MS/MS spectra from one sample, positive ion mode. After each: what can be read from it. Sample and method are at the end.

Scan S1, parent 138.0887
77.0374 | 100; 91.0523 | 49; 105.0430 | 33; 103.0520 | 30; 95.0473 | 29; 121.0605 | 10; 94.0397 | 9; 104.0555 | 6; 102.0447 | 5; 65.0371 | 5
Mass differences fit H2O + NH3 to 103.0520. Fragments with one fitting formula: 94.0397 C4H4N3+. Retention time: 0.6 min.

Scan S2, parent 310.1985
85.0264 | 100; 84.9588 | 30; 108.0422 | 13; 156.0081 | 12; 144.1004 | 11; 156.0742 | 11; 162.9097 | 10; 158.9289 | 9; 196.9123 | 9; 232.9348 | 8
Tentative composition C17H28NO4+. Much of the strong signal is not assigned to this ion. Retention time: 4.5 min.

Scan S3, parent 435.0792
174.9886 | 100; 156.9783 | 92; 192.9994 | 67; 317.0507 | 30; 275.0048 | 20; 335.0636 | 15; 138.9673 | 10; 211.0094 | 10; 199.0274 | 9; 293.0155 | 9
Reads as metal adduct ion. Confidence 0.69. Retention time: 0.5 min.

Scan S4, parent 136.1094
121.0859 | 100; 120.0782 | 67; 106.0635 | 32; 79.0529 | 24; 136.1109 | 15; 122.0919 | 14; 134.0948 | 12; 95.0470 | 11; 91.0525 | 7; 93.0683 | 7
Fragments with one fitting formula: 121.0859 C5H13O3+. Retention time: 13.2 min.

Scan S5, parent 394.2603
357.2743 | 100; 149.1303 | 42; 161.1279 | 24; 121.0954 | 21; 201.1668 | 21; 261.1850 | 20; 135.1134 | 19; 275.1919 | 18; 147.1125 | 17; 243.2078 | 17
Fragments with one fitting formula: 147.1125 C6H15N2O2+. Retention time: 6.2 min.

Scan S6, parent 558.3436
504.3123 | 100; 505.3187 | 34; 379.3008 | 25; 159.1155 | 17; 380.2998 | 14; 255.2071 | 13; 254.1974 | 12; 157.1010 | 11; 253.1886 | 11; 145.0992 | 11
Tentatively CC(CCCC(C)C1CCC2C3C(O)CC4CC(O)CCC4(C)C3CC(O)C12C)C(=O)NCCS(=O)(=O)O or a related isomer (C29H51NO7S, [M+H]+). Class: Steroids and steroid derivatives. Confidence 0.51. Retention time: 5.3 min.
Annotated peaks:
- 157.1010 = C12H13+
- 504.3123 = C29H46NO4S+ loss of 3 H2O
- 505.3187 = C26H49O7S+ loss of C3H3N
Candidates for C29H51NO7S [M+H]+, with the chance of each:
- CC(CCCC(C)C1CCC2C3C(O)CC4CC(O)CCC4(C)C3CC(O)C12C)C(=O)NCCS(=O)(=O)O 0.27
- CC(CCCC(C)C1C(O)CC2C3C(O)CC4CC(O)CCC4(C)C3CCC21C)C(=O)NCCS(=O)(=O)O (in silico) 0.06
- CC(CCCC(C)C1CCC2C3C(O)CC4CC(O)CC(O)C4(C)C3CCC12C)C(=O)NCCS(=O)(=O)O 0.05
- not listed 0.62

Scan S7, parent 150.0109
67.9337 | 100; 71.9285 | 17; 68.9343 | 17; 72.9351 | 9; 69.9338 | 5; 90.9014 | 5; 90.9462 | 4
Reads as inorganic or metal-containing ion. Confidence 0.80. Retention time: 13.5 min.

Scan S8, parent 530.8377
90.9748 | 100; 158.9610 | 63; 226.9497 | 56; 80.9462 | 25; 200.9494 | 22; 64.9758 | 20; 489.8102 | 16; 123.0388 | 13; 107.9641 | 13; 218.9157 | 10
Reads as inorganic or metal-containing ion. Confidence 0.65. Retention time: 12.6 min.

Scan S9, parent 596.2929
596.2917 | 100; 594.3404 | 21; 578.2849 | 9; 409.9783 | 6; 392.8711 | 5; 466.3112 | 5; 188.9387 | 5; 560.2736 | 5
Mass differences fit H2O to 578.2849, 2 H2O to 560.2736. Retention time: 5.3 min.

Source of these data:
Organism: Homo sapiens
Instrument: maXis
Preparation in this study: Stool extracted overnight at 4 C in 70% methanol with sulfamethoxazole standard, diluted 1:4; Kinetex C18 UPLC, Bruker maxis qTOF, positive mode, data-dependent MS2.
Clinical group: Crohn's disease
Material: feces
Title: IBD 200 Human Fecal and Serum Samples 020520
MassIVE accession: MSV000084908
